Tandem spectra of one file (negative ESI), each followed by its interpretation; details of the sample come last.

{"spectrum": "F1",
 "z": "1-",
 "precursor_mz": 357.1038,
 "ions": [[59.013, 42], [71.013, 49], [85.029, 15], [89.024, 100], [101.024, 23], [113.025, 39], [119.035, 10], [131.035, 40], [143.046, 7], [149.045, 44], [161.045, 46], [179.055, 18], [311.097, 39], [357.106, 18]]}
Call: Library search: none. Formula: undetermined. Fragments with one fitting formula: 161.045 C6H9O5-, 149.045 C5H9O5-, 143.046 C5H7N2O3-, 131.035 C5H7O4-, 119.035 C4H7O4-, 113.025 C5H5O3-, 101.024 C4H5O3-, 89.024 C3H5O3-, 85.029 C4H5O2-. RT = 0.9 min Collision energy 30.

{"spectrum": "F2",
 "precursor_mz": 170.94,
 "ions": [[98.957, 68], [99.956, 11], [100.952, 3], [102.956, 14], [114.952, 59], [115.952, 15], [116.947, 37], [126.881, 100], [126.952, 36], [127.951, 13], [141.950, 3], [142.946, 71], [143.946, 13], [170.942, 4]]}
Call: Likely inorganic or metal-containing ion. (p = 0.80). RT = 0.6 min Collision energy 30.

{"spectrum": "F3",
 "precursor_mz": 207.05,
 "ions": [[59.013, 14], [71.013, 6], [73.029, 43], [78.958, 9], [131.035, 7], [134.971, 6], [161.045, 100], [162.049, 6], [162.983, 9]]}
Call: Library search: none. Formula: undetermined. Fragments with one fitting formula: 161.045 C6H9O5-, 131.035 C5H7O4-, 71.013 C3H3O2-. RT = 0.7 min Collision energy 30.

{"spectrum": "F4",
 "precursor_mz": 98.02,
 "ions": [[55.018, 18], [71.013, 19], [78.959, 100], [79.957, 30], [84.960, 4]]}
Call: Likely inorganic or metal-containing ion. (p = 0.65). RT = 0.7 min Collision energy 30.

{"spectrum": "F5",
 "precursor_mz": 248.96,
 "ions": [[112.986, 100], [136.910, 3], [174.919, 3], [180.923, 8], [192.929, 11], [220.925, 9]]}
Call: Likely inorganic or metal-containing ion. (p = 0.80). RT = 0.5 min Collision energy 30.

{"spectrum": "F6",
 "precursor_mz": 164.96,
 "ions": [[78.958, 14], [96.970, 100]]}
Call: Likely inorganic or metal-containing ion. (p = 0.80). RT = 0.8 min Collision energy 30.

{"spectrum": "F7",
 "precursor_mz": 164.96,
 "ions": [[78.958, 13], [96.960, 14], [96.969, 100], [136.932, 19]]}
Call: Likely inorganic or metal-containing ion. (p = 0.80). RT = 0.6 min Collision energy 30.

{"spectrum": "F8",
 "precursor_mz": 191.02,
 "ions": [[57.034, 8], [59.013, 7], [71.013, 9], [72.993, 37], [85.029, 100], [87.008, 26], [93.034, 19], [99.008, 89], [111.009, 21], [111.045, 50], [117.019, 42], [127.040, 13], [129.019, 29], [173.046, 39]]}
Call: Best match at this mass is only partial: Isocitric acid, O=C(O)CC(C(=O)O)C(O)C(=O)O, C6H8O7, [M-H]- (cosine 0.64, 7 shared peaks). Formula: undetermined. Fragments with one fitting formula: 129.019 C5H5O4-, 117.019 C4H5O4-, 111.009 C5H3O3-, 99.008 C4H3O3-, 87.008 C3H3O3-, 85.029 C4H5O2-, 72.993 C2HO3-. The spectrum may be mixed. RT = 0.9 min Collision energy 30.

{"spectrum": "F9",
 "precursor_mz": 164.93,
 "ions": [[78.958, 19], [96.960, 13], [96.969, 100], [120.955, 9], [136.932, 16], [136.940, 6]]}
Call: Likely inorganic or metal-containing ion. (p = 0.80). RT = 0.6 min Collision energy 30.

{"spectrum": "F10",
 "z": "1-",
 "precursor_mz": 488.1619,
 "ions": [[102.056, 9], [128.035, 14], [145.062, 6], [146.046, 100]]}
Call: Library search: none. Formula: undetermined. Fragments with one fitting formula: 145.062 C5H9N2O3-, 128.035 C5H6NO3-, 102.056 C4H8NO2-. RT = 1.1 min Collision energy 30.

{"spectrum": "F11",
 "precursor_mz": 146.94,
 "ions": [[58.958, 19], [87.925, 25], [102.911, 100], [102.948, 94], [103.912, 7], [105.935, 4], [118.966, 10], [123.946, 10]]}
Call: Likely inorganic or metal-containing ion. (p = 0.80). RT = 0.7 min Collision energy 30.

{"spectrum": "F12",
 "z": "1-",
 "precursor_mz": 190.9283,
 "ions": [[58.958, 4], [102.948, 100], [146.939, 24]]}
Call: Likely inorganic or metal-containing ion. (p = 0.80). RT = 0.5 min Collision energy 30.

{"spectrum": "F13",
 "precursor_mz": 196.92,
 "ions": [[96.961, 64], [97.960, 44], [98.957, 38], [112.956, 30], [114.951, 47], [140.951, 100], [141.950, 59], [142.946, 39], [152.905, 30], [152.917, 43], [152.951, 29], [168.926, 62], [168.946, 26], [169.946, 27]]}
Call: Likely inorganic or metal-containing ion. (p = 0.80) The spectrum may be mixed. RT = 0.6 min Collision energy 30.

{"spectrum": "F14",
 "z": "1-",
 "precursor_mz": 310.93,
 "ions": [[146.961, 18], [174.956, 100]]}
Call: Likely inorganic or metal-containing ion. This scan alone may not settle the call. (p = 0.78). RT = 0.6 min Collision energy 30.

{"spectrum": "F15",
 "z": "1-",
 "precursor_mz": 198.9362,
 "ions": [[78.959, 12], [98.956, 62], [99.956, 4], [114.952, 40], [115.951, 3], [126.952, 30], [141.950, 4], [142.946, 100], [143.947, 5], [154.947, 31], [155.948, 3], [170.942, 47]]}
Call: Likely inorganic or metal-containing ion. (p = 0.80). RT = 0.5 min Collision energy 30.

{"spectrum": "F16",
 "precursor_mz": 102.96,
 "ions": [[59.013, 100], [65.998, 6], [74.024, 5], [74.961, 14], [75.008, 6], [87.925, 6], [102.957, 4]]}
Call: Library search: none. Formula: undetermined. RT = 0.6 min Collision energy 30.

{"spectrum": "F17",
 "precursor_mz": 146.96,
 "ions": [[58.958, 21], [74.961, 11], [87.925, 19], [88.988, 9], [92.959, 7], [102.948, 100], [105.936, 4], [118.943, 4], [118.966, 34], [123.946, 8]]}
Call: Likely inorganic or metal-containing ion. (p = 0.80) The spectrum may be mixed. RT = 0.6 min Collision energy 30.

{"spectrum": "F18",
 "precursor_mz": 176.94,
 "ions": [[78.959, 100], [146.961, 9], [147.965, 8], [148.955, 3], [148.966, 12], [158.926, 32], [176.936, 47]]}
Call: Likely inorganic or metal-containing ion. (p = 0.80). RT = 0.6 min Collision energy 30.

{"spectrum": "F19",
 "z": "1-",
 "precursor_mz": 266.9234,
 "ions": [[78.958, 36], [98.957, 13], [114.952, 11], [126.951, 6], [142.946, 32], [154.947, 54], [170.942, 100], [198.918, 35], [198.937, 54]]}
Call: Likely inorganic or metal-containing ion. (p = 0.80). RT = 0.6 min Collision energy 30.

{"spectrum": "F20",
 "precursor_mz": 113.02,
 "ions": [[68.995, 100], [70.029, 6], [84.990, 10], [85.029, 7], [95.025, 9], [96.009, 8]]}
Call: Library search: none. Formula: undetermined. RT = 0.7 min Collision energy 30.

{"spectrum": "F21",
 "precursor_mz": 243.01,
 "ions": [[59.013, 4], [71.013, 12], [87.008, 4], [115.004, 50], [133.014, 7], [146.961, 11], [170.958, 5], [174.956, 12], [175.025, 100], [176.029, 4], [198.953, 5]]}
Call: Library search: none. Formula: undetermined. Fragments with one fitting formula: 115.004 C4H3O4-, 71.013 C3H3O2-. RT = 1.2 min Collision energy 30.

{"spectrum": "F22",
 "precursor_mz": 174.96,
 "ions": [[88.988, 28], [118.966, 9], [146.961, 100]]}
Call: Likely inorganic or metal-containing ion. (p = 0.65). RT = 0.7 min Collision energy 30.

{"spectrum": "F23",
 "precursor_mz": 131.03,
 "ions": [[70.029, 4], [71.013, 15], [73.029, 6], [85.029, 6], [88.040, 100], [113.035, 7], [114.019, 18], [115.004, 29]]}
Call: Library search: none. Formula: undetermined. RT = 1.0 min Collision energy 30.

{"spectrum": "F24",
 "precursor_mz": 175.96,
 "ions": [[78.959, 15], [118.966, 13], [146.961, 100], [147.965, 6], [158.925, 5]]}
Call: Likely inorganic or metal-containing ion. (p = 0.80). RT = 0.5 min Collision energy 30.

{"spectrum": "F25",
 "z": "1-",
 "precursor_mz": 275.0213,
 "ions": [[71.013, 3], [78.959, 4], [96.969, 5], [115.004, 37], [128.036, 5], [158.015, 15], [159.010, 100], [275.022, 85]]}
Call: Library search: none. Formula: undetermined. Fragments with one fitting formula: 115.004 C4H3O4-. RT = 1.2 min Collision energy 30.

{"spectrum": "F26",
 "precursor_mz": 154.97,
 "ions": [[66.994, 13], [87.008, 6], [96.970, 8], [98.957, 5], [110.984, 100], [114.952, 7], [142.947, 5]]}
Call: Likely inorganic or metal-containing ion. (p = 0.80). RT = 0.6 min Collision energy 30.

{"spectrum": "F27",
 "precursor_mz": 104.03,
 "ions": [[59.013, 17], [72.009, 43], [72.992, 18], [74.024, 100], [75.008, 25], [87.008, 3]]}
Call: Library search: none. Formula: undetermined. RT = 1.0 min Collision energy 30.

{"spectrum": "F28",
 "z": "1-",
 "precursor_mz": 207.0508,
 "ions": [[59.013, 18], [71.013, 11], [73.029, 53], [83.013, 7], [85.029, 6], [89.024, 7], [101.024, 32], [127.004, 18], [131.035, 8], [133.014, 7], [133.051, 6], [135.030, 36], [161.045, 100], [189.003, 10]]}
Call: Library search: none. Formula: undetermined. Fragments with one fitting formula: 161.045 C6H9O5-, 133.051 C5H9O4-, 131.035 C5H7O4-, 101.024 C4H5O3-, 83.013 C4H3O2-. RT = 1.1 min Collision energy 30.

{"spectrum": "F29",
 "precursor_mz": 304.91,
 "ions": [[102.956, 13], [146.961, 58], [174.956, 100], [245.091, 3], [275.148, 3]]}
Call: Likely inorganic or metal-containing ion. (p = 0.65). RT = 0.6 min Collision energy 30.

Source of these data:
Organism or sample type: Zea mays
MS platform: Thermo Q Exactive Orbitrap
Preparation in this study: Reversed phase LC on ACE Excel 2 C18-PFP column (100 x 2.1 mm, 2 um), Thermo Q Exactive Orbitrap, positive and negative mode.
Material: Maize kernel
Time: 16 days after pollination
Treatment: control temperature (normal day / normal night)
Method: negative mode
Sample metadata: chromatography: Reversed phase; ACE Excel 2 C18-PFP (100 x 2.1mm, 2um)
Dataset: 2014 Biotron Experiment Metabolites
Repository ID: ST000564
